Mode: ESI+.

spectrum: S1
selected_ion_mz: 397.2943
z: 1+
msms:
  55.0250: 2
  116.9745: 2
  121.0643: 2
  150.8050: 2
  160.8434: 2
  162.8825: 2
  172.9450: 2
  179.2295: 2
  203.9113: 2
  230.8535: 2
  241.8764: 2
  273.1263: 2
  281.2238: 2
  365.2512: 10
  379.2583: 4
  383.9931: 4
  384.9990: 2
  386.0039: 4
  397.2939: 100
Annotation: Ion formula C23H41O5+; adduct and structure open. A better scan would help confirm this. It comes off at 9.9 min.

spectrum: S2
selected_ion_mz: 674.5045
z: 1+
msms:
  57.0332: 7  # C3H5O+
  59.0487: 55  # C3H7O+
  73.0643: 13  # C4H9O+
  83.0850: 4  # C6H11+
  101.0955: 17  # C6H13O+
  115.0745: 14  # C6H11O2+
  117.0537: 11  # C5H9O3+
  117.0904: 100  # C6H13O2+
  131.0695: 41  # C6H11O3+
  139.1115: 6  # C9H15O+
  145.0852: 26  # C7H13O3+
  171.1373: 5  # C10H19O2+
  175.1327: 29  # C9H19O3+
  177.1471: 6  # C9H21O3+
  233.1734: 9  # C12H25O4+
  390.0229: 4
  502.0911: 4
  569.5778: 5
Annotation: [M+NH4]+ of C33H68O12, probably PPG (11), CC(O)COC(C)COC(C)COC(C)COC(C)COC(C)COC(C)COC(C)COC(C)COC(C)COC(C)CO. Likely class: Organooxygen compounds. (p = 0.87). It comes off at 8.7 min.
Structure candidates for C33H68O12 [M+NH4]+, most likely first: PPG (11), CC(O)COC(C)COC(C)COC(C)COC(C)COC(C)COC(C)COC(C)COC(C)COC(C)COC(C)CO, p=87% | other, p=13%

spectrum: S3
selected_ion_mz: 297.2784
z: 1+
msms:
  69.0695: 19  # C5H9+
  71.0852: 13  # C5H11+
  81.0695: 19  # C6H9+
  83.0851: 31  # C6H11+
  85.1007: 12  # C6H13+
  95.0851: 28  # C7H11+
  97.0644: 12  # C6H9O+
  97.1007: 37  # C7H13+
  107.0851: 14  # C8H11+
  109.1007: 22  # C8H13+
  111.0800: 15  # C7H11O+
  111.1164: 25  # C8H15+
  121.1008: 25  # C9H13+
  123.1165: 16  # C9H15+
  125.0958: 13  # C8H13O+
  125.1320: 9  # C9H17+
  135.1165: 42  # C10H15+
  137.1322: 10  # C10H17+
  139.1114: 16  # C9H15O+
  149.1321: 42  # C11H17+
  153.1271: 13  # C10H17O+
  163.1478: 29  # C12H19+
  167.1425: 10  # C11H19O+
  177.1633: 21
  191.1790: 15
  247.2416: 100  # C18H31+ (loss of CH6O2)
  248.2450: 15
  265.2521: 53  # C18H33O+ (loss of CH4O)
Annotation: C19H37O2+; most likely C19H36O2 as [M+H]+. No structure assigned. Likely class: Fatty Acyls. (p = 0.96). It comes off at 10.6 min.

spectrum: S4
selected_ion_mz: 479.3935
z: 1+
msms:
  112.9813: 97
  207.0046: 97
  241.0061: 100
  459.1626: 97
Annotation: Ion formula probably C26H55O7+. A better scan would help confirm this. It comes off at 10.6 min.

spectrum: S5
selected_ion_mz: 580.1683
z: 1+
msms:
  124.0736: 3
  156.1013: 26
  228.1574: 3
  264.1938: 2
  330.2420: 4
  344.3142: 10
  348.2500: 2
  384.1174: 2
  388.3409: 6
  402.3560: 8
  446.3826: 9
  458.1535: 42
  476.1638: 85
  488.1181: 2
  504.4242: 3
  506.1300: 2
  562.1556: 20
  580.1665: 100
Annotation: Precursor loses H2O to 562.1556. Low-mass fragments fit 156.1013 C8H14NO2+. It comes off at 8.5 min.

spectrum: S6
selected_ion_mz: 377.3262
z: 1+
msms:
  57.0696: 22  # C4H9+
  69.0695: 4  # C5H9+
  71.0852: 48  # C5H11+
  83.0850: 3
  85.1008: 42  # C6H13+
  86.1041: 3
  89.0593: 100
  90.0625: 4
  95.0851: 4
  97.1007: 4
  99.1163: 3
  107.0699: 16  # C4H11O3+
  109.1005: 4
  111.1165: 4  # C8H15+
  113.1319: 3
  121.1012: 3
  123.1163: 3
  130.0860: 7
  133.0855: 81
  134.0885: 5
  149.1170: 11  # C7H17O3+
  151.0961: 16  # C6H15O4+
  177.1120: 11
  195.1223: 47  # C8H19O5+
  196.1263: 5
  317.2451: 3
  345.2367: 4
  346.2752: 7
Annotation: Tentatively 2-[2-[2-(2-tridecoxyethoxy)ethoxy]ethoxy]ethanol, CCCCCCCCCCCCCOCCOCCOCCOCCO or a related isomer (C21H44O5, [M+H]+). Likely class: Organooxygen compounds. (p = 0.57). It comes off at 10.2 min.
Structure candidates for C21H44O5 [M+H]+, most likely first: 2-[2-[2-(2-tridecoxyethoxy)ethoxy]ethoxy]ethanol, CCCCCCCCCCCCCOCCOCCOCCOCCO, p=57% | other, p=43%

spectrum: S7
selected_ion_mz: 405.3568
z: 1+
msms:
  95.0851: 42  # C7H11+
  113.0959: 100  # C7H13O+
  265.1584: 59
Annotation: Tentatively 2-[2-[2-(2-pentadecoxyethoxy)ethoxy]ethoxy]ethanol, CCCCCCCCCCCCCCCOCCOCCOCCOCCO or a related isomer (C23H48O5, [M+H]+). Likely class: Organooxygen compounds. A better scan would help confirm this. (p = 0.64). It comes off at 10.9 min.
Structure candidates for C23H48O5 [M+H]+, most likely first: 2-[2-[2-(2-pentadecoxyethoxy)ethoxy]ethoxy]ethanol, CCCCCCCCCCCCCCCOCCOCCOCCOCCO, p=64% | other, p=36%

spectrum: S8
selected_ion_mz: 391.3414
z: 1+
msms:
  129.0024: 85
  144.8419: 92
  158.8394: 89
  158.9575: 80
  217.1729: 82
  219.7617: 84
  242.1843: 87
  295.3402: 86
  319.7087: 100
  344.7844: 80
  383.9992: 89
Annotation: Ion formula C22H47O5+; adduct and structure open. A better scan would help confirm this. It comes off at 10.7 min.

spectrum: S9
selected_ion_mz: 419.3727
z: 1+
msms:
  71.0851: 35  # C5H11+
  81.0695: 46  # C6H9+
  83.0849: 45  # C6H11+
  85.1006: 29  # C6H13+
  89.0592: 86
  95.0849: 68  # C7H11+
  107.0851: 35  # C8H11+
  109.1007: 100  # C8H13+
  121.1005: 43  # C9H13+
  123.1163: 58  # C9H15+
  127.1112: 74  # C8H15O+
  133.0856: 55
  133.1006: 29  # C10H13+
  135.1160: 41  # C10H15+
  137.1322: 34  # C10H17+
  145.1004: 28  # C11H13+
  147.1165: 43  # C11H15+
  149.1320: 46  # C11H17+
  153.0539: 31
  161.1314: 34  # C12H17+
  163.1476: 39  # C12H19+
  173.1317: 25  # C13H17+
  187.1468: 28  # C14H19+
  265.1579: 70
  387.3260: 44
  401.2827: 25
  401.3423: 38
  407.9936: 35
Annotation: C24H51O5+; most likely C24H50O5 as [M+H]+. No structure assigned. (p = 0.90). It comes off at 11.2 min.
Structure candidates for C24H50O5 [M+H]+, most likely first: 2-[2-[2-(2-hexadecoxyethoxy)ethoxy]ethoxy]ethanol, CCCCCCCCCCCCCCCCOCCOCCOCCOCCO, p=38% | other, p=62%

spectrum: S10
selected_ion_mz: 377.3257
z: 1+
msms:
  71.0855: 36  # C5H11+
  81.0696: 40  # C6H9+
  85.1009: 43  # C6H13+
  89.0590: 100
  95.0852: 29  # C7H11+
  133.0854: 93
  195.1214: 80  # C8H19O5+
  289.1593: 20
  317.2446: 33
  328.7552: 21
  345.2408: 34
  349.2130: 31
  359.2003: 37
  359.2946: 31
Annotation: C21H45O5+; most likely C21H44O5 as [M+H]+. No structure assigned. Likely class: Organooxygen compounds. (p = 0.85). It comes off at 10.4 min.
Structure candidates for C21H44O5 [M+H]+, most likely first: 2-[2-[2-(2-tridecoxyethoxy)ethoxy]ethoxy]ethanol, CCCCCCCCCCCCCOCCOCCOCCOCCO, p=34% | other, p=66%

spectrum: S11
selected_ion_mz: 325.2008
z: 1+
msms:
  181.0495: 2
  209.1165: 50  # C12H17O3+
  237.1113: 100  # C13H17O4+ (loss of C5H12O)
  251.1271: 2
  251.1431: 2
  265.1232: 3
  265.1570: 4
  269.1369: 16  # C14H21O5+ (loss of C4H8)
  293.1779: 5
  297.1848: 2
  307.1698: 5
  307.2061: 3
Annotation: C18H29O5+; most likely C18H28O5 as [M+H]+. No structure assigned. A better scan would help confirm this. (p = 0.78). It comes off at 9.1 min.

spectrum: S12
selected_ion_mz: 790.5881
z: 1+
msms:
  52.9797: 2
  57.0336: 3
  59.0486: 11  # C3H7O+
  87.0439: 4
  97.0641: 3
  99.0801: 7  # C6H11O+
  101.0959: 4  # C6H13O+
  115.0748: 19  # C6H11O2+
  117.0539: 11  # C5H9O3+
  117.0904: 100  # C6H13O2+
  135.1019: 4  # C6H15O3+
  142.9695: 2
  145.0855: 6  # C7H13O3+
  157.1216: 3
  175.1322: 27  # C9H19O3+
  177.1486: 5  # C9H21O3+
  233.1745: 8  # C12H25O4+
  409.7647: 2
  413.8526: 3
  429.7829: 2
  502.1654: 2
  521.5795: 2
  609.4216: 2
  738.5760: 2
Annotation: [M+NH4]+ of C39H80O14, probably CC(O)COC(C)COC(C)COC(C)COC(C)COC(C)COC(C)COC(C)COC(C)COC(C)COC(C)COC(C)COC(C)CO. Likely class: Organooxygen compounds. (p = 0.74). It comes off at 9.3 min.
Structure candidates for C39H80O14 [M+NH4]+, most likely first: CC(O)COC(C)COC(C)COC(C)COC(C)COC(C)COC(C)COC(C)COC(C)COC(C)COC(C)COC(C)COC(C)CO, p=74% | other, p=26%

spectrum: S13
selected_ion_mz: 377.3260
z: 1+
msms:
  57.0695: 24  # C4H9+
  69.0695: 4  # C5H9+
  71.0851: 50  # C5H11+
  83.0850: 3
  85.1007: 43  # C6H13+
  89.0592: 100
  90.0622: 4
  95.0849: 4
  97.1009: 4  # C7H13+
  99.1163: 4
  107.0697: 17  # C4H11O3+
  109.1004: 4
  111.1161: 3
  113.1317: 3
  121.1004: 3
  123.1159: 4
  130.0856: 6
  133.0854: 87
  134.0887: 5
  135.1155: 3
  149.1166: 10  # C7H17O3+
  151.0959: 17  # C6H15O4+
  177.1116: 13
  195.1221: 58  # C8H19O5+
  196.1257: 3
  327.2319: 3
  345.2364: 4
  346.2730: 7
Annotation: Tentatively 2-[2-[2-(2-tridecoxyethoxy)ethoxy]ethoxy]ethanol, CCCCCCCCCCCCCOCCOCCOCCOCCO or a related isomer (C21H44O5, [M+H]+). Likely class: Organooxygen compounds. (p = 0.57). It comes off at 10.2 min.
Structure candidates for C21H44O5 [M+H]+, most likely first: 2-[2-[2-(2-tridecoxyethoxy)ethoxy]ethoxy]ethanol, CCCCCCCCCCCCCOCCOCCOCCOCCO, p=57% | other, p=43%

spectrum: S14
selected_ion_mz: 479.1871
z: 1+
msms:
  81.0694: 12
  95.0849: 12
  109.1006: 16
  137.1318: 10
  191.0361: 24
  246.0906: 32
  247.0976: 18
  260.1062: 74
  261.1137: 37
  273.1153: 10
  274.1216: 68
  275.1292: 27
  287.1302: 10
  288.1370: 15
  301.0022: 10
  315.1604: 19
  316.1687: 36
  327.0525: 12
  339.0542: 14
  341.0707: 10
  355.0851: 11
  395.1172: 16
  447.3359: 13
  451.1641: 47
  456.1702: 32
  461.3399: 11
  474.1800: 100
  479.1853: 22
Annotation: Low-mass fragments fit 137.1318 C10H17+, 109.1006 C8H13+, 95.0849 C7H11+, 81.0694 C6H9+. It comes off at 11.1 min.

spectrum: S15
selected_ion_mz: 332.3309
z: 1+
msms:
  119.0850: 100  # C9H11+
  120.0882: 9
  212.2366: 26  # C14H30N+
  213.2401: 4
  214.2523: 4  # C14H32N+
  268.2052: 3
  314.2108: 3
  332.3311: 87  # C23H42N+ (precursor)
Annotation: Likely dodecyl-[(4-ethylphenyl)methyl]-dimethylazanium, CCCCCCCCCCCC[N+](C)(C)Cc1ccc(CC)cc1 or a close isomer (C23H42N, [M]+). Likely class: Benzene and substituted derivatives. (p = 0.72). It comes off at 9.2 min.
Structure candidates for C23H42N [M]+, most likely first: dodecyl-[(4-ethylphenyl)methyl]-dimethylazanium, CCCCCCCCCCCC[N+](C)(C)Cc1ccc(CC)cc1, p=72% | other, p=28%

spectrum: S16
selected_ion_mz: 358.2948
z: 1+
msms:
  130.0858: 9  # C6H12NO2+
  284.2574: 100  # C17H34NO2+ (loss of C3H6O2)
  285.2608: 11
  358.2948: 70  # C20H40NO4+ (precursor)
Annotation: Ion formula probably C20H40NO4+. (p = 0.71). It comes off at 8.6 min.

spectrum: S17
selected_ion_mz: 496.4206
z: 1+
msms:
  57.0695: 5  # C4H9+
  71.0850: 12  # C5H11+
  81.0693: 2
  83.0850: 2
  85.1007: 11  # C6H13+
  87.0436: 3
  89.0592: 79
  95.0847: 4  # C7H11+
  107.0696: 9  # C4H11O3+
  109.1005: 4
  110.1036: 2
  111.1157: 2
  130.0860: 5
  133.0854: 100
  149.1169: 8  # C7H17O3+
  151.0964: 3
  177.1115: 26
  195.1211: 7  # C8H19O5+
  239.1477: 8  # C10H23O6+
  283.1740: 33  # C12H27O7+
Annotation: C26H58NO7+; most likely C26H54O7 as [M+NH4]+. No structure assigned. (p = 0.88). It comes off at 10.7 min.
Structure candidates for C26H54O7 [M+NH4]+, most likely first: 3,6,9,12,15,18-Hexaoxadotriacontan-1-ol, CCCCCCCCCCCCCCOCCOCCOCCOCCOCCOCCO, p=30% | CCCCCCCCCCCCC(C)OCCOCCOCCOCCOCCOCCO (in silico), p=7% | other, p=63%

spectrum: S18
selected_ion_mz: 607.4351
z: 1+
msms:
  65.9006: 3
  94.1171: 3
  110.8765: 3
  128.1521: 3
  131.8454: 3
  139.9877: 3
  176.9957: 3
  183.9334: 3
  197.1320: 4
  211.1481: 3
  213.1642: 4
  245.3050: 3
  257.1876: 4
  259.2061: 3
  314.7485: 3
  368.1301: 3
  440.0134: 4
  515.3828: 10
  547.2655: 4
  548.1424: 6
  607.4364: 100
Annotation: Ion formula probably C39H59O5+. A better scan would help confirm this. It comes off at 11.0 min.

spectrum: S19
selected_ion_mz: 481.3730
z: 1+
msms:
  95.0848: 100  # C7H11+
  104.1061: 93
  149.0947: 72  # C10H13O+
Annotation: Ion formula probably C25H53O8+. Likely class: Organooxygen compounds. A better scan would help confirm this. (p = 0.79). It comes off at 9.5 min.

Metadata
Source given for the study: environmental samples
Mass spectrometer: LTQ Orbitrap Elite
Study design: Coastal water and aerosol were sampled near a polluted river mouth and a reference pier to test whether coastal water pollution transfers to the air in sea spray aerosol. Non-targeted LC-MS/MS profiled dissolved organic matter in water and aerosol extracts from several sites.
Site: Imperial Beach
Latitude and longitude as deposited: 32.58 N, 117.14 W
Setting: pier ocean water
Method: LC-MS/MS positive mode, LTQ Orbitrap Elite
Extract: PPL solid-phase extraction
Material: seawater or river water
Data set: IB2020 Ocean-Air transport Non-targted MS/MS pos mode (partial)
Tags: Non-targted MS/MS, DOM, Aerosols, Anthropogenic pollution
